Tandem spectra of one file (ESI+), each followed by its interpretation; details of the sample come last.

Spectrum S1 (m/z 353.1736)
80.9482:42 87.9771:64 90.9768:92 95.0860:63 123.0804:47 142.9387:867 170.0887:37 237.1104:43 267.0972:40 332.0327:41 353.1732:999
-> Fragments with one fitting formula: 123.0804 C8H11O+, 95.0860 C7H11+. Elutes at 729 s.

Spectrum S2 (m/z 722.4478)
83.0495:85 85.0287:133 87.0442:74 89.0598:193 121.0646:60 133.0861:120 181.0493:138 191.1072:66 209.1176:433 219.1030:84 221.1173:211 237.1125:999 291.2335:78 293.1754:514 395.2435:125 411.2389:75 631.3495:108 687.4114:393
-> Neutral losses: H2O + NH3 to 687.4114. Best ion formula, uncertain: C39H64NO11+. Confidence 0.55. Elutes at 649 s.

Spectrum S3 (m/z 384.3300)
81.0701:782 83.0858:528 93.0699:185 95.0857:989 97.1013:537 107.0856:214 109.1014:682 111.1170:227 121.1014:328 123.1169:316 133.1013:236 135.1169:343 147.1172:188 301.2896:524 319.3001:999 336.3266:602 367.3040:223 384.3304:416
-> Neutral losses: NH3 to 367.3040, CH4S to 336.3266. Ion C23H46NOS+, likely [M+H]+ of C23H45NOS; structure open. Confidence 0.85. Elutes at 675 s.

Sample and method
Source given for the study: environmental samples
MS platform: Q Exactive
Preparation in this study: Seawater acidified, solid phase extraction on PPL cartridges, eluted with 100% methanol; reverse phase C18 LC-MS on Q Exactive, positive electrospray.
Sample: method: C18 reverse phase, Q Exactive, positive ESI; extract: solid phase extraction (PPL), methanol; material: dissolved organic matter from seawater (PPL extract)
Study: Lab ETNP 2017 and 2018
